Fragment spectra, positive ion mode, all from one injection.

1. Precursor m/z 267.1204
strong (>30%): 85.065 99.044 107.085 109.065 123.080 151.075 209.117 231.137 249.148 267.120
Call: Likely formula C12H20O5 ([M+Na]+, ion C12H20NaO5+). A better scan would help confirm this. Confidence 0.72. Retention 203 s.
Assigned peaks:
- 85.065 C5H9O+ (C7H11NaO4 lost)
- 99.044 C5H7O2+ (C7H13NaO3 lost)
- 107.085 C8H11+ (C4H9NaO5 lost)
- 109.065 C7H9O+ (C5H11NaO4 lost)
- 123.080 C8H11O+ (C4H9NaO4 lost)
- 151.075 C9H11O2+ (C3H9NaO3 lost)
- 209.117 C12H17O3+ (H3NaO2 lost)
- 267.120 C12H20NaO5+ (precursor)

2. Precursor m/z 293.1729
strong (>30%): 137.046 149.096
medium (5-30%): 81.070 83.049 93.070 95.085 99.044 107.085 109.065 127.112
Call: The ion is C17H25O4+. Confidence 0.98. Retention 197 s.
Assigned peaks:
- 81.070 C6H9+
- 83.049 C5H7O+
- 93.070 C7H9+
- 95.085 C7H11+ (C10H14O4 lost)
- 99.044 C5H7O2+ (C12H18O2 lost)
- 107.085 C8H11+ (C9H14O4 lost)
- 109.065 C7H9O+ (C10H16O3 lost)
- 127.112 C8H15O+ (C9H10O3 lost)
- 149.096 C10H13O+ (C7H12O3 lost)

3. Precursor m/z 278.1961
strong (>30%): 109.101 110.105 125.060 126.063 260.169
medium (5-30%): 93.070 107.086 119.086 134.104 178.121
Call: Ion formula probably C13H28NO5+. This ion alone may not settle the call. Retention 203 s.

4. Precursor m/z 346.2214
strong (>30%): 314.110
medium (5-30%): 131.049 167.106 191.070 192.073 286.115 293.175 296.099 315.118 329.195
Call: Likely formula C17H28O6 ([M+NH4]+, ion C17H32NO6+). Some main peaks are unassigned, so the spectrum may be mixed. Retention 202 s.

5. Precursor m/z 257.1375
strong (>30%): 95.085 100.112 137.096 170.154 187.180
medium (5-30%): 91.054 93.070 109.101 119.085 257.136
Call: Ion formula probably C13H21O5+. A better scan would help confirm this. Some main peaks are unassigned, so the spectrum may be mixed. Retention 196 s.

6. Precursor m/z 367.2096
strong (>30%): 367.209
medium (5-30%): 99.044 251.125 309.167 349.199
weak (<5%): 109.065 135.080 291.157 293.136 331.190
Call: Likely magnesium adduct ion: MgC16H36O5Cl+. Confidence 0.67. Retention 201 s.

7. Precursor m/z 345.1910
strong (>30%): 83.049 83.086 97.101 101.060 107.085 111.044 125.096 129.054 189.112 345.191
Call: Likely formula C17H28O7 ([M+H]+, ion C17H29O7+). Confidence 0.82. Retention 209 s.
Assigned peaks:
- 83.049 C5H7O+
- 83.086 C6H11+
- 97.101 C7H13+
- 101.060 C5H9O2+
- 107.085 C8H11+
- 111.044 C6H7O2+
- 129.054 C6H9O3+
- 189.112 C9H17O4+ (C8H12O3 lost)
- 345.191 C17H29O7+ (precursor)

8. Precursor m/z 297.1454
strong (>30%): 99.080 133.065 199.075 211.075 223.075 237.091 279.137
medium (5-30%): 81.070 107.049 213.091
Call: Small ions: 107.049 C7H7O+, 99.080 C6H11O+, 81.070 C6H9+. No formula scored well. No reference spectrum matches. Retention 200 s.

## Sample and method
Organism listed for the study: Homo sapiens
Mass spectrometer: Q Exactive
Setting: house
Material: surface swab
Extract: ethanol
Project: Homechem LCMS data
